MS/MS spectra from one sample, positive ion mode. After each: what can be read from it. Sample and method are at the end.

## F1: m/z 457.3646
95.084; 0.212 [C7H11+]
107.085; 0.183 [C8H11+]
111.079; 0.145 [C7H11O+]
119.083; 0.179
121.100; 0.252 [C9H13+]
123.041; 0.274
123.077; 0.165
123.116; 0.135 [C9H15+]
133.100; 0.171 [C10H13+]
135.115; 0.188 [C10H15+]
145.100; 0.200 [C11H13+]
147.116; 0.143 [C11H15+]
149.095; 1.000 [C10H13O+]
151.074; 0.260 [C9H11O2+]
151.111; 0.160 [C10H15O+]
155.008; 0.324
159.115; 0.194 [C12H15+]
161.131; 0.263 [C12H17+]
163.112; 0.147 [C11H15O+]
165.089; 0.244 [C10H13O2+]
173.132; 0.130 [C13H17+]
175.149; 0.131 [C13H19+]
181.084; 0.143 [C10H13O3+]
189.126; 0.338 [C13H17O+]
197.077; 0.151
201.163; 0.143 [C15H21+]
245.187; 0.150 [C17H25O+]
455.311; 0.191
Which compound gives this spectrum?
C30H49O3+; most likely C30H48O3 as [M+H]+. No structure assigned. Class: Prenol lipids. (p = 0.74). It comes off at 6.6 min.

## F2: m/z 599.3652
95.083; 0.058
123.040; 0.103 [C2H7N2O4+]
123.081; 0.087 [C8H11O+]
133.100; 0.058 [C10H13+]
137.058; 0.067 [C8H9O2+]
146.059; 0.730 [C9H8NO+]
147.065; 0.059
155.103; 0.058
173.134; 0.058 [C13H17+]
174.053; 0.562 [C10H8NO2+]
175.059; 0.060
177.089; 0.055 [C11H13O2+]
181.087; 0.080 [C10H13O3+]
192.065; 1.000 [C10H10NO3+]
193.067; 0.150
195.096; 0.101 [C6H15N2O5+]
209.075; 0.057 [C6H13N2O6+]
214.046; 0.206
235.127; 0.066 [C9H19N2O5+]
255.122; 0.058 [C13H19O5+]
269.135; 0.055
295.148; 0.072
337.255; 0.063 [C17H37O6+]
355.261; 0.774
356.263; 0.199
357.266; 0.053
413.271; 0.095 [C26H37O4+ (loss of C8H14N2O3)]
597.318; 0.067
Which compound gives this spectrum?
C34H51N2O7+; most likely C34H47NO7 as [M+NH4]+. No structure assigned. Class: Steroids and steroid derivatives. This scan alone may not settle the call. (p = 0.91). It comes off at 6.2 min.
Candidates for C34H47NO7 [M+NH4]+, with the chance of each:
CC(CCC(=O)O)C1CCC2C3C(O)CC4CC(OC(=O)CC5C(=O)Nc6ccccc65)CCC4(C)C3CC(O)C12C (in silico) 0.13
something else 0.87

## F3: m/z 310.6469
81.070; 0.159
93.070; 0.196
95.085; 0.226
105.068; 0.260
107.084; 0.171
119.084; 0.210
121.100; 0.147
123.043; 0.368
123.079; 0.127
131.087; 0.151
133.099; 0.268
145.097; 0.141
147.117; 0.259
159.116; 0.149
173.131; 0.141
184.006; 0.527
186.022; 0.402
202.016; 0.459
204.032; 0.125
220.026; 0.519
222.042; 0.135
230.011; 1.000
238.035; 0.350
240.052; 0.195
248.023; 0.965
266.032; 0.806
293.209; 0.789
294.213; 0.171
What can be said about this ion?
Low-mass fragments fit 81.070 C6H9+. It comes off at 6.2 min.

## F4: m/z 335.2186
79.054; 0.086 [C6H7+]
93.068; 0.051 [C7H9+]
105.069; 0.081 [C8H9+]
107.082; 0.101
109.065; 0.077 [C7H9O+]
133.104; 0.073
135.117; 0.070 [C10H15+]
145.105; 0.060
147.117; 0.059 [C11H15+ (loss of C9H16O4)]
149.093; 0.098
151.075; 0.356 [C9H11O2+ (loss of C11H20O2)]
159.115; 0.058 [C12H15+ (loss of C8H16O4)]
165.094; 0.047
191.106; 0.056 [C12H15O2+ (loss of C8H16O2)]
205.123; 0.048 [C13H17O2+ (loss of C7H14O2)]
211.066; 0.047
227.058; 0.049
264.012; 0.078
278.137; 0.047
294.240; 0.118
317.205; 0.052
335.217; 1.000 [precursor]
Identity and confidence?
Ion formula probably C20H31O4+. This scan alone may not settle the call. (p = 0.88). It comes off at 5.9 min.

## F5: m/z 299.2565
67.054; 0.158 [C5H7+]
69.070; 0.224 [C5H9+]
79.054; 0.208 [C6H7+]
81.070; 0.594 [C6H9+]
83.085; 0.429 [C6H11+]
91.054; 0.261 [C7H7+]
93.069; 0.392 [C7H9+]
95.085; 1.000 [C7H11+]
97.064; 0.143 [C6H9O+]
97.101; 0.394 [C7H13+]
105.069; 0.272 [C8H9+ (loss of C10H26O3)]
107.085; 0.427 [C8H11+ (loss of C10H24O3)]
109.100; 0.636 [C8H13+ (loss of C10H22O3)]
111.080; 0.113 [C7H11O+ (loss of C11H24O2)]
111.116; 0.105 [C8H15+ (loss of C10H20O3)]
119.085; 0.364 [C9H11+ (loss of C9H24O3)]
121.101; 0.509 [C9H13+ (loss of C9H22O3)]
123.116; 0.242 [C9H15+ (loss of C9H20O3)]
133.100; 0.469 [C10H13+ (loss of C8H22O3)]
135.116; 0.406 [C10H15+ (loss of C8H20O3)]
137.132; 0.112 [C10H17+ (loss of C8H18O3)]
147.116; 0.373 [C11H15+ (loss of C7H20O3)]
149.131; 0.251 [C11H17+ (loss of C7H18O3)]
161.132; 0.251 [C12H17+ (loss of C6H18O3)]
163.147; 0.187 [C12H19+ (loss of C6H16O3)]
175.147; 0.187
189.163; 0.117
245.224; 0.113 [C18H29+ (loss of 3 H2O)]
Which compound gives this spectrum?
Tentatively the lipid FA 18:1;O (C18H34O3, [M+H]+). (p = 0.51). It comes off at 6.7 min.

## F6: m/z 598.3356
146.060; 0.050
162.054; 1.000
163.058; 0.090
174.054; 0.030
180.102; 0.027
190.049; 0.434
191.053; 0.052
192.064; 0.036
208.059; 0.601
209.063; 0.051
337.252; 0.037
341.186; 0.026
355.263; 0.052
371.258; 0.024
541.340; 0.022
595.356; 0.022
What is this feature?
Ranked ion formulas (unconfirmed): C27H53NO11P+ (score 0.13, explains 97%); C34H48NO8+ (score 0.13, explains 97%). It comes off at 5.6 min.

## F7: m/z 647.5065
81.070; 0.034
95.085; 0.053 [C7H11+]
109.100; 0.055 [C8H13+]
121.100; 0.022
123.116; 0.061 [C9H15+]
135.116; 0.041 [C10H15+]
137.132; 0.039
147.116; 0.021
149.131; 0.023
159.117; 0.022
161.132; 0.030
179.142; 0.025
243.210; 0.065 [C18H27+]
261.220; 0.219 [C18H29O+]
262.223; 0.057
279.231; 1.000 [C18H31O2+]
280.235; 0.208
281.237; 0.021
297.241; 0.307 [C18H33O3+]
298.243; 0.051
315.252; 0.034
What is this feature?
Ion formula probably C36H71O9+. (p = 0.57). It comes off at 6.2 min.

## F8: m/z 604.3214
146.059; 0.056 [C9H8NO+]
147.062; 0.020
174.054; 0.041 [C10H8NO2+]
175.056; 0.024
192.063; 0.060
193.068; 0.032
214.046; 1.000
215.049; 0.097
355.261; 0.040
356.263; 0.038
357.269; 0.028
413.264; 0.409
414.269; 0.114
415.271; 0.025
431.275; 0.034
604.321; 0.800 [precursor]
Which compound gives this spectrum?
Ion formula probably C34H47NNaO7+. (p = 0.64). It comes off at 6.2 min.
Candidates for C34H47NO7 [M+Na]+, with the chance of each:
CC(CCC(=O)O)C1CCC2C3C(O)CC4CC(OC(=O)CC5C(=O)Nc6ccccc65)CCC4(C)C3CC(O)C12C (in silico) 0.23
something else 0.77

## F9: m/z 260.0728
130.064; 0.029
158.060; 0.031
159.067; 0.037
170.059; 0.020
174.036; 0.024
175.044; 0.069
184.075; 0.028
200.070; 0.074 [C12H10NO2+ (loss of C2H4S)]
202.031; 0.030
203.039; 0.257
204.044; 0.037
212.070; 0.052 [C13H10NO2+ (loss of CH4S)]
216.047; 0.192 [C12H10NOS+ (loss of C2H4O)]
217.052; 0.049
228.046; 0.043 [C13H10NOS+ (loss of CH4O)]
230.026; 0.131 [C12H8NO2S+ (loss of C2H6)]
245.049; 1.000
246.052; 0.146
247.047; 0.042
260.072; 0.067 [precursor]
Which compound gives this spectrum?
C14H14NO2S+; most likely C14H13NO2S as [M+H]+. No structure assigned. (p = 0.88). It comes off at 6.0 min.

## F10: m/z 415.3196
95.086; 0.397 [C7H11+]
107.084; 0.289 [C8H11+]
109.101; 0.332 [C8H13+]
119.085; 0.315 [C9H11+]
121.099; 0.338 [C9H13+]
131.086; 0.238 [C10H11+]
133.101; 0.462 [C10H13+]
135.117; 0.371 [C10H15+]
145.100; 0.458 [C11H13+]
147.115; 0.592 [C11H15+]
149.132; 0.278 [C11H17+]
159.116; 0.614 [C12H15+]
161.132; 0.419 [C12H17+]
173.132; 0.411 [C13H17+]
175.146; 0.216 [C13H19+]
187.147; 0.235 [C14H19+]
189.164; 0.223 [C14H21+]
199.147; 0.223 [C15H19+]
213.164; 0.261 [C16H21+]
241.195; 0.316 [C18H25+ (loss of C9H18O3)]
255.210; 0.459 [C19H27+ (loss of C8H16O3)]
378.336; 0.646
379.297; 0.225 [C27H39O+ (loss of 2 H2O)]
395.362; 0.366
397.308; 1.000 [C27H41O2+ (loss of H2O)]
398.315; 0.260
412.251; 0.336
413.260; 0.661
Identity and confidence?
Likely trihydroxycholestanoic acid, CC(CCCC(C)C1CCC2C3C(O)CC4CC(O)CCC4(C)C3CC(O)C12C)C(=O)O or a close isomer (C27H46O5, [M+H-2H2O]+). Class: Steroids and steroid derivatives. (p = 0.80). It comes off at 5.8 min.
Candidates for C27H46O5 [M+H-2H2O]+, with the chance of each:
trihydroxycholestanoic acid, CC(CCCC(C)C1CCC2C3C(O)CC4CC(O)CCC4(C)C3CC(O)C12C)C(=O)O 0.20
CC(CCCC(C)C1CC(O)C2C3C(O)CC4CC(O)CCC4(C)C3CCC12C)C(=O)O 0.06
CCC1C(O)C2C(CC(O)C3(C)C(C(C)CC(C)C(=O)O)CCC23)C2(C)CCC(O)CC12 0.04
something else 0.70

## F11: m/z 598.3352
146.059; 0.050 [C9H8NO+]
162.054; 1.000 [C9H8NO2+]
163.058; 0.117
190.049; 0.492 [C10H8NO3+]
191.053; 0.059
208.059; 0.797 [C10H10NO4+]
209.063; 0.087
213.163; 0.020
245.153; 0.033
337.251; 0.026
355.262; 0.477 [C24H35O2+]
356.266; 0.120
Best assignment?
Ion formula probably C34H48NO8+. This ion alone may not settle the call. (p = 0.51). It comes off at 5.9 min.

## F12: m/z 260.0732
115.054; 0.181 [C9H7+ (loss of C5H7NO2S)]
130.028; 0.088
156.081; 0.053 [C11H10N+ (loss of C3H4O2S)]
158.059; 0.117 [C10H8NO+ (loss of C4H6OS)]
159.025; 0.480 [C10H7S+ (loss of C4H7NO2)]
160.029; 0.081
166.064; 0.112 [C12H8N+ (loss of C2H6O2S)]
167.072; 0.254
168.077; 0.058
169.050; 0.184
170.056; 0.040
174.037; 0.047 [C10H8NS+ (loss of C4H6O2)]
182.061; 0.069
183.067; 0.224
184.021; 0.043 [C11H6NS+ (loss of C3H8O2)]
184.074; 0.158 [C12H10NO+ (loss of C2H4OS)]
185.031; 0.047
186.037; 0.045 [C11H8NS+ (loss of C3H6O2)]
187.020; 0.049 [C11H7OS+ (loss of C3H7NO)]
194.059; 0.339 [C13H8NO+ (loss of CH6OS)]
195.067; 0.612
196.072; 0.091
200.052; 0.346 [C12H10NS+ (loss of C2H4O2)]
201.039; 0.077
202.031; 0.205 [C11H8NOS+ (loss of C3H6O)]
215.038; 0.052
228.047; 1.000 [C13H10NOS+ (loss of CH4O)]
229.049; 0.168
What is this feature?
Ion formula probably C14H14NO2S+. (p = 0.89). It comes off at 5.9 min.

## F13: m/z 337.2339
93.071; 0.038 [C7H9+]
95.085; 0.055 [C7H11+]
98.072; 0.038
107.047; 0.032
107.084; 0.051 [C8H11+]
119.084; 0.067 [C9H11+]
121.100; 0.068 [C9H13+]
133.099; 0.081 [C10H13+]
135.115; 0.033 [C10H15+]
136.117; 0.032
145.096; 0.052
149.096; 0.054 [C10H13O+ (loss of C10H20O3)]
159.117; 0.048 [C12H15+ (loss of C8H18O4)]
167.107; 0.036 [C10H15O2+ (loss of C10H18O2)]
173.132; 0.043 [C13H17+ (loss of C7H16O4)]
204.122; 0.035
246.009; 0.037
251.124; 0.042 [C14H19O4+ (loss of C6H14)]
264.018; 0.042
282.026; 0.041
335.219; 0.246
337.234; 1.000 [precursor]
What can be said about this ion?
Ion formula probably C20H33O4+. This scan alone may not settle the call. (p = 0.78). It comes off at 5.7 min.

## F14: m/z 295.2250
67.054; 0.157 [C5H7+]
79.054; 0.312 [C6H7+]
81.033; 0.623 [C5H5O+]
81.070; 0.405 [C6H9+]
83.049; 0.204 [C5H7O+]
91.053; 0.305 [C7H7+]
93.069; 0.481 [C7H9+]
95.049; 0.424 [C6H7O+]
95.085; 0.294 [C7H11+]
97.064; 0.117 [C6H9O+ (loss of C12H22O2)]
105.069; 0.410 [C8H9+ (loss of C10H22O3)]
107.085; 0.345 [C8H11+ (loss of C10H20O3)]
109.064; 0.181 [C7H9O+ (loss of C11H22O2)]
109.100; 0.274 [C8H13+ (loss of C10H18O3)]
119.084; 0.262 [C9H11+ (loss of C9H20O3)]
121.100; 0.184 [C9H13+ (loss of C9H18O3)]
125.095; 0.133 [C8H13O+ (loss of C10H18O2)]
131.085; 0.107 [C10H11+ (loss of C8H20O3)]
133.100; 0.394 [C10H13+ (loss of C8H18O3)]
135.115; 0.131 [C10H15+ (loss of C8H16O3)]
145.100; 0.114 [C11H13+ (loss of C7H18O3)]
147.116; 0.215 [C11H15+ (loss of C7H16O3)]
151.111; 1.000 [C10H15O+ (loss of C8H16O2)]
161.131; 0.243 [C12H17+ (loss of C6H14O3)]
165.126; 0.540 [C11H17O+ (loss of C7H14O2)]
179.142; 0.144 [C12H19O+ (loss of C6H12O2)]
249.218; 0.129 [C17H29O+ (loss of CH2O2)]
277.213; 0.340 [C18H29O2+ (loss of H2O)]
Which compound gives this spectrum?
Likely the lipid FA 18:3;O (C18H30O3, [M+H]+). (p = 0.70). It comes off at 6.8 min.

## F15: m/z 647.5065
81.070; 0.029
95.085; 0.063 [C7H11+]
109.100; 0.059 [C8H13+]
121.100; 0.033
123.116; 0.057 [C9H15+]
135.116; 0.037
137.132; 0.051 [C10H17+]
147.116; 0.026
149.131; 0.026
155.106; 0.031
161.131; 0.040
165.127; 0.032
173.130; 0.022
179.142; 0.024
187.148; 0.022
209.152; 0.022
223.168; 0.030
243.210; 0.067 [C18H27+]
261.220; 0.228 [C18H29O+]
262.224; 0.044
279.231; 1.000 [C18H31O2+]
280.234; 0.192
281.237; 0.023
297.241; 0.269 [C18H33O3+]
298.244; 0.052
315.251; 0.022
Which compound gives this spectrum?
Ion formula probably C36H71O9+. (p = 0.57). It comes off at 6.1 min.

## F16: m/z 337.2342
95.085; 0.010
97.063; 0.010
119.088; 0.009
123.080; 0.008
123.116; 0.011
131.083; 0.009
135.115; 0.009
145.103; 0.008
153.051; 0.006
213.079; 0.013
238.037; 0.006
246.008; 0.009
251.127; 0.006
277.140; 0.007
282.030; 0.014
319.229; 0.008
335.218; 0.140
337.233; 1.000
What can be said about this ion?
Ion formula probably C18H34NaO4+. This scan alone may not settle the call. It comes off at 5.7 min.

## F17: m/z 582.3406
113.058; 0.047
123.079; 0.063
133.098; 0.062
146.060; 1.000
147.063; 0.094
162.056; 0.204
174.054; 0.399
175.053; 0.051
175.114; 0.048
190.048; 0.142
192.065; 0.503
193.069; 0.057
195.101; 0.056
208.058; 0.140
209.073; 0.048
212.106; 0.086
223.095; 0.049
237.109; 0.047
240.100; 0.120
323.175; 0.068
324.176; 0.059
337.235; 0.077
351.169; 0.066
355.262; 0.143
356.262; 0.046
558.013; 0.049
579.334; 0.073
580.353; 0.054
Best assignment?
Ranked ion formulas (unconfirmed): C34H48NO7+ (score 0.29, explains 86%). It comes off at 5.9 min.

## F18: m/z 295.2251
67.054; 0.195 [C5H7+]
79.054; 0.341 [C6H7+]
81.032; 0.130 [C5H5O+]
81.069; 0.451 [C6H9+]
83.049; 0.158 [C5H7O+]
91.053; 0.385 [C7H7+]
93.070; 0.655 [C7H9+]
95.048; 0.130 [C6H7O+]
95.085; 0.629 [C7H11+]
97.064; 0.216 [C6H9O+ (loss of C12H22O2)]
105.069; 0.328 [C8H9+ (loss of C10H22O3)]
107.084; 0.586 [C8H11+ (loss of C10H20O3)]
109.100; 0.401 [C8H13+ (loss of C10H18O3)]
119.084; 0.369 [C9H11+ (loss of C9H20O3)]
121.100; 0.302 [C9H13+ (loss of C9H18O3)]
123.079; 0.142 [C8H11O+ (loss of C10H20O2)]
131.084; 0.145 [C10H11+ (loss of C8H20O3)]
133.100; 0.342 [C10H13+ (loss of C8H18O3)]
135.116; 0.463 [C10H15+ (loss of C8H16O3)]
137.096; 0.161 [C9H13O+ (loss of C9H18O2)]
147.115; 0.149 [C11H15+ (loss of C7H16O3)]
149.131; 0.158 [C11H17+ (loss of C7H14O3)]
151.110; 0.908 [C10H15O+ (loss of C8H16O2)]
153.125; 0.201 [C10H17O+ (loss of C8H14O2)]
161.131; 0.345 [C12H17+ (loss of C6H14O3)]
163.110; 0.199 [C11H15O+ (loss of C7H16O2)]
179.142; 1.000 [C12H19O+ (loss of C6H12O2)]
277.214; 0.202 [C18H29O2+ (loss of H2O)]
Which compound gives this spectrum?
C18H31O3+; most likely C18H30O3 as [M+H]+. No structure assigned. (p = 0.82). It comes off at 6.8 min.

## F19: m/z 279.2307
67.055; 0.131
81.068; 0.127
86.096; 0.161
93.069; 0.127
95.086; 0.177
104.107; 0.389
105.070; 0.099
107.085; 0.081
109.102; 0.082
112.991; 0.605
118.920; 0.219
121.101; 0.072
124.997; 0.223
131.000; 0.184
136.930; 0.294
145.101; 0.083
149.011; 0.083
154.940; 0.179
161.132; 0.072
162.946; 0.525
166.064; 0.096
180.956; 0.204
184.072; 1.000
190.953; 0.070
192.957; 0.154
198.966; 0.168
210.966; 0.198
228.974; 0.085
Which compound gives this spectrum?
Low-mass fragments fit 121.101 C9H13+, 109.102 C8H13+, 104.107 C5H14NO+, 95.086 C7H11+, 86.096 C5H12N+, 67.055 C5H7+. It comes off at 6.4 min.

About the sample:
Sample origin: Mus musculus
Mass spectrometer: maXis
Preparation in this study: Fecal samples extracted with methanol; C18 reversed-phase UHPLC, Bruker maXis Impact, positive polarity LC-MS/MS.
Material: feces
Extract: methanol
Method: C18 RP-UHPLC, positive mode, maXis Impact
Dataset: SEED Mouse Fecal
Repository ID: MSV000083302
